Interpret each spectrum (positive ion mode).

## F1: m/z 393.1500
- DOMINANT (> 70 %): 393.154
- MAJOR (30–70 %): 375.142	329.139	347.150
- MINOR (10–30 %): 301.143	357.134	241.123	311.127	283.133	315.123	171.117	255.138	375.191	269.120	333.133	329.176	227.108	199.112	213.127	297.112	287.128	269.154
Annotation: Likely calcium adduct ion: CaC15H31NO6S+. tR 5.2 min.

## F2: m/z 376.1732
- DOMINANT (> 70 %): 376.176 [C18H27NNaO6+ (precursor)]
- MAJOR (30–70 %): 164.107 [C10H14NO+]
- MINOR (10–30 %): 182.118 [C10H16NO2+]	152.068 [C6H11NNaO2+]	330.169 [C17H25NNaO4+ (CH2O2 lost)]
- TRACE (≤ 10 %): 136.112 [C9H14N+]	358.171	203.105 [C11H16NaO2+]	295.119 [C15H19O6+ (C3H8NNa lost)]	109.065 [C7H9O+]	358.134	332.185	258.148 [C16H20NO2+]	330.135	313.130	340.122	340.159	316.158	312.128	281.102	300.157	125.061
Annotation: Ion C18H27NNaO6+, likely [M+Na]+ of C18H27NO6; structure open. tR 5.2 min.

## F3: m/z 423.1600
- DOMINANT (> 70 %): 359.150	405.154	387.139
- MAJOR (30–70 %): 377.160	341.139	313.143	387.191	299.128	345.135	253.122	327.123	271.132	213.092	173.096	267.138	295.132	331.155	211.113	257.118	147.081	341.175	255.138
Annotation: Likely calcium adduct ion: CaC16H33NO7S+. This scan alone may not settle the call. tR 5.2 min.

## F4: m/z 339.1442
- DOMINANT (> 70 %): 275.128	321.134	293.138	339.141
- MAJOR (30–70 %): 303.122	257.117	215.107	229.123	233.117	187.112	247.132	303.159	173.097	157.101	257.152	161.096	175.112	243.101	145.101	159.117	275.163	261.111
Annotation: Precursor loses H2O to 321.134, 2 H2O to 303.122, CH2O2 to 293.138, CH2O2 + H2O to 275.128. Ranked ion formulas (unconfirmed): C17H23O7+ (score 0.89, explains 86%). The first would be C17H22O7 as [M+H]+. Assuming C17H23O7+: main product ions: 321.134 C17H21O6+, 303.122 C17H19O5+, 293.138 C16H21O5+, 275.128 C16H19O4+, 261.111 C15H17O4+, 257.117 C16H17O3+, 243.101 C15H15O3+, 233.117 C14H17O3+, 229.123 C15H17O2+, 215.107 C14H15O2+, 187.112 C13H15O+, 175.112 C12H15O+, 173.097 C12H13O+, 161.096 C11H13O+, 159.117 C12H15+, 157.101 C12H13+. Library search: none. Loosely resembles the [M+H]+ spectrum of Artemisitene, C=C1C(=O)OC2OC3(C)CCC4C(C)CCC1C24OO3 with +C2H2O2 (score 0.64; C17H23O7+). tR 5.3 min.

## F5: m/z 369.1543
- DOMINANT (> 70 %): 102.055	305.138 [C17H21O5+ (CH2O2 + H2O lost)]	287.128 [C17H19O4+ (CH6O4 lost)]	351.142	333.133 [C18H21O6+ (2 H2O lost)]
- MAJOR (30–70 %): 259.133 [C16H19O3+]	273.112 [C16H17O4+ (C2H8O4 lost)]	245.117 [C15H17O3+]	291.122 [C16H19O5+ (C2H6O3 lost)]	323.150 [C17H23O6+ (CH2O2 lost)]	217.123 [C14H17O2+]	315.122 [C18H19O5+ (3 H2O lost)]	203.106 [C13H15O2+]	199.112 [C14H15O+]	231.101 [C14H15O3+]	161.096 [C11H13O+]	227.108 [C15H15O2+]	241.123 [C16H17O2+]	277.143 [C16H21O4+ (C2H4O4 lost)]	187.112 [C13H15O+]	175.112 [C12H15O+]	171.117 [C13H15+]
Annotation: Ion C18H25O8+, likely [M+H]+ of C18H24O8; structure open. tR 5.3 min.

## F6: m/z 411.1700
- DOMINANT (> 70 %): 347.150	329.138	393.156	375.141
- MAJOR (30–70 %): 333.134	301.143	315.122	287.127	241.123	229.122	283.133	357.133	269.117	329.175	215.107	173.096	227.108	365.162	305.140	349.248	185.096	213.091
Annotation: Likely calcium adduct ion: CaC16H34NO6Cl+. This scan alone may not settle the call. tR 5.3 min.

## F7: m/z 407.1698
- DOMINANT (> 70 %): 407.171 [C21H27O8+ (precursor)]
- MAJOR (30–70 %): 389.162	343.155 [C20H23O5+ (CH2O2 + H2O lost)]	371.148 [C21H23O6+ (2 H2O lost)]	297.148 [C19H21O3+]	361.166 [C20H25O6+ (CH2O2 lost)]	325.143 [C20H21O4+ (CH6O4 lost)]	315.159 [C19H23O4+ (C2H4O4 lost)]	329.139 [C19H21O5+ (C2H6O3 lost)]
- MINOR (10–30 %): 283.132 [C18H19O3+]	301.143 [C18H21O4+]	255.137	269.118 [C17H17O3+]	183.117 [C14H15+]	133.101 [C10H13+]	225.128 [C16H17O+]	361.127 [C19H21O7+ (C2H6O lost)]	269.154 [C18H21O2+]	173.097 [C12H13O+]	197.132 [C15H17+]	297.112 [C18H17O4+]	201.091 [C13H13O2+]
Annotation: Ion C21H27O8+, likely [M+H]+ of C21H26O8; structure open. tR 5.3 min.

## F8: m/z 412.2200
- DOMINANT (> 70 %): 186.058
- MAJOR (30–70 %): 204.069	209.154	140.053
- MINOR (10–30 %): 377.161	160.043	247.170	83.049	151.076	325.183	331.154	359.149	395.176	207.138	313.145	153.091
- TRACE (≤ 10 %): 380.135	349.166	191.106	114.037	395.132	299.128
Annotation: Low-mass fragments fit 83.049 C5H7O+. Formula: undetermined. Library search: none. tR 5.3 min.

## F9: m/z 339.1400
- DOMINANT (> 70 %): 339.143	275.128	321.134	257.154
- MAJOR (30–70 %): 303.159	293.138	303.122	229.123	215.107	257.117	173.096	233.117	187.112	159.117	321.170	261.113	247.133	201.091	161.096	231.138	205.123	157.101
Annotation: Likely calcium adduct ion: CaC17H28O2Cl+. tR 5.4 min.

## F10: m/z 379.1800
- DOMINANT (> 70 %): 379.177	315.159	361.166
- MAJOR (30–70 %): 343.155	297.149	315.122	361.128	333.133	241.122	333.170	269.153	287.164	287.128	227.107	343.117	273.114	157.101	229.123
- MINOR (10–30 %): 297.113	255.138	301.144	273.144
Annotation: Likely calcium adduct ion: CaC16H34NO4Cl+. tR 5.4 min.

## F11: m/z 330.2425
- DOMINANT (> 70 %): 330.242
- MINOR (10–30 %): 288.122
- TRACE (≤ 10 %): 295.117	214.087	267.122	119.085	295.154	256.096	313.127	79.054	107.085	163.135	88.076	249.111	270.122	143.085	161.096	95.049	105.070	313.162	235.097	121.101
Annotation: Tentative composition C21H32NO2+. This scan alone may not settle the call. tR 5.4 min.

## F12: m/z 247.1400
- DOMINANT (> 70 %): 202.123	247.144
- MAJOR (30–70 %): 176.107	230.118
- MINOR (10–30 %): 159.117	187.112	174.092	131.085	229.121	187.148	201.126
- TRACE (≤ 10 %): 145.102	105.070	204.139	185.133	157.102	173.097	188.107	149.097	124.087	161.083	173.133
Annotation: Low-mass fragments fit 173.133 C13H17+, 124.087 C6H10N3+, 105.070 C8H9+. Formula: undetermined. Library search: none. tR 5.5 min.

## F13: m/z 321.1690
- DOMINANT (> 70 %): 321.169 [C18H25O5+ (precursor)]	303.159 [C18H23O4+ (H2O lost)]
- MAJOR (30–70 %): 257.153 [C17H21O2+ (CH2O2 + H2O lost)]	303.124	285.149 [C18H21O3+ (2 H2O lost)]	215.143 [C15H19O+]	257.118 [C16H17O3+ (C2H8O2 lost)]	275.164 [C17H23O3+ (CH2O2 lost)]	275.128 [C16H19O4+ (C2H6O lost)]	121.101 [C9H13+]	229.122 [C15H17O2+ (C3H8O3 lost)]
- MINOR (10–30 %): 215.107 [C14H15O2+]	157.102 [C12H13+]	171.117 [C13H15+]	187.112 [C13H15O+]	119.086 [C9H11+]	173.096 [C12H13O+]	145.101	201.091 [C13H13O2+]	201.128 [C14H17O+]	159.117 [C12H15+]	261.110
Annotation: Ion C18H25O5+, likely [M+H]+ of C18H24O5; structure open. tR 5.6 min.

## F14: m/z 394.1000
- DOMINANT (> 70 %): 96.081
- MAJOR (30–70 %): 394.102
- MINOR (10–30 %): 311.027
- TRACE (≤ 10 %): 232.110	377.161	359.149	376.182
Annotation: Low-mass fragments fit 96.081 C6H10N+. Ranked ion formulas (unconfirmed): C13H21N3O9P+ (score 0.10, explains 64%). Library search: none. tR 5.6 min.

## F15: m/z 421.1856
- DOMINANT (> 70 %): 421.190 [C22H29O8+ (precursor)]	403.183
- MAJOR (30–70 %): 357.172	339.159 [C21H23O4+ (CH6O4 lost)]	403.137	385.168	357.132	297.149 [C19H21O3+]	255.138 [C17H19O2+]	213.091 [C14H13O2+]	241.122 [C16H17O2+]	329.138 [C19H21O5+ (C3H8O3 lost)]	197.096 [C14H13O+]	375.181 [C21H27O6+ (CH2O2 lost)]	311.128 [C19H19O4+]	283.133 [C18H19O3+]	311.164 [C20H23O3+]	211.112 [C15H15O+]
- MINOR (10–30 %): 297.112	173.096 [C12H13O+]	159.081 [C11H11O+]	269.118 [C17H17O3+]
Annotation: Ion C22H29O8+, likely [M+H]+ of C22H28O8; structure open. tR 5.6 min.

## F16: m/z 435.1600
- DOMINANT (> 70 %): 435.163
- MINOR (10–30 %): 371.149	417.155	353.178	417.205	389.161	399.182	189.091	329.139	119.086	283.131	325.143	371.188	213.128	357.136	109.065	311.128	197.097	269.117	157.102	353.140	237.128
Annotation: Low-mass fragments fit 157.102 C12H13+, 119.086 C9H11+, 109.065 C7H9O+. Formula: undetermined. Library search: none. tR 5.6 min.

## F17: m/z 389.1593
- DOMINANT (> 70 %): 149.023 [C8H5O3+]
- MINOR (10–30 %): 373.167	327.159 [C20H23O4+ (CH2O3 lost)]	359.159	345.169 [C20H25O5+ (CO2 lost)]	355.157	373.123	345.137	285.149 [C18H21O3+]	225.128 [C16H17O+]	267.138 [C18H19O2+]	331.155 [C19H23O5+ (C2H2O2 lost)]	239.143 [C17H19O+]	313.144 [C19H21O4+ (C2H4O3 lost)]	285.113 [C17H17O4+]	253.122 [C17H17O2+]
- TRACE (≤ 10 %): 309.148 [C20H21O3+ (CH4O4 lost)]	197.133 [C15H17+]	327.123 [C19H19O5+ (C2H6O2 lost)]	299.127 [C18H19O4+ (C3H6O3 lost)]	211.112 [C15H15O+]	241.123 [C16H17O2+]
Annotation: Composition C21H25O7+; not identified further. This scan alone may not settle the call. tR 5.6 min.

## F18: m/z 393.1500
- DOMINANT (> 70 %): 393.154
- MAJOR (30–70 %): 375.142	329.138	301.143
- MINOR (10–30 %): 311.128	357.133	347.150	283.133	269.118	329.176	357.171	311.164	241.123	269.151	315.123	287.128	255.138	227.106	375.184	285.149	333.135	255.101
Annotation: Likely calcium adduct ion: CaC15H31NO6S+. tR 5.6 min.

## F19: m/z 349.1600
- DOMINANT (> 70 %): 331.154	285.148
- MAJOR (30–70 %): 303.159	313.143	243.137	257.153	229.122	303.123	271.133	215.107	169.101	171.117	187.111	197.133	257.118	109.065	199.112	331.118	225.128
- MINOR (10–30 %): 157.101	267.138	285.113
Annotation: Low-mass fragments fit 171.117 C13H15+, 169.101 C13H13+, 157.101 C12H13+, 109.065 C7H9O+. Formula: undetermined. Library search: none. tR 5.6 min.

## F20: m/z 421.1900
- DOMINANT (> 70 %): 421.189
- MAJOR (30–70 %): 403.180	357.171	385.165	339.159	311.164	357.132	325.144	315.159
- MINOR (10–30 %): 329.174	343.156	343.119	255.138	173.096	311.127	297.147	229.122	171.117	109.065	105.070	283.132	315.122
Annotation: Precursor loses H2O to 403.180. Low-mass fragments fit 171.117 C13H15+, 109.065 C7H9O+, 105.070 C8H9+. Formula: undetermined. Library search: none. tR 5.7 min.

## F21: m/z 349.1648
- DOMINANT (> 70 %): 349.166 [C19H25O6+ (precursor)]	331.155 [C19H23O5+ (H2O lost)]
- MAJOR (30–70 %): 303.159 [C18H23O4+ (CH2O2 lost)]	313.080	285.148 [C18H21O3+ (CH2O2 + H2O lost)]	257.154 [C17H21O2+ (C2H4O4 lost)]	331.117	303.122 [C17H19O5+ (C2H6O lost)]	313.143 [C19H21O4+ (2 H2O lost)]	215.107 [C14H15O2+]	243.138 [C16H19O2+]	229.122 [C15H17O2+]
- MINOR (10–30 %): 211.112 [C15H15O+]	267.138 [C18H19O2+ (CH6O4 lost)]	197.133 [C15H17+]	289.144 [C17H21O4+ (C2H4O2 lost)]	171.117 [C13H15+]	285.112 [C17H17O4+ (C2H8O2 lost)]	239.143 [C17H19O+]	201.091 [C13H13O2+]	225.130	159.117 [C12H15+]
Annotation: Ion C19H25O6+, likely [M+H]+ of C19H24O6; structure open. tR 5.7 min.

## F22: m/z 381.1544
- DOMINANT (> 70 %): 381.153 [C19H25O8+ (precursor)]
- MAJOR (30–70 %): 363.142	317.139 [C18H21O5+ (CH2O2 + H2O lost)]	180.102	271.133 [C17H19O3+]	345.170	345.134 [C19H21O6+ (2 H2O lost)]	257.117 [C16H17O3+]	303.123 [C17H19O5+ (C2H6O3 lost)]	229.122 [C15H17O2+]	215.107 [C14H15O2+]	299.127 [C18H19O4+ (CH6O4 lost)]	289.143 [C17H21O4+ (C2H4O4 lost)]	317.175	363.181	243.138 [C16H19O2+]	335.149 [C18H23O6+ (CH2O2 lost)]	299.164	171.117 [C13H15+]
- MINOR (10–30 %): 321.133 [C17H21O6+ (C2H4O2 lost)]	257.154 [C17H21O2+]	159.117 [C12H15+]
Annotation: Ion C19H25O8+, likely [M+H]+ of C19H24O8; structure open. tR 5.8 min.

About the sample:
Source given for the study: environmental samples
Mass spectrometer: Q Exactive
Extract: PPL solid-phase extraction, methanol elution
Material: seawater dissolved organic matter
Method: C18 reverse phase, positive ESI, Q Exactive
Latitude and longitude as deposited: 34.85 N, 121.56 W
Project: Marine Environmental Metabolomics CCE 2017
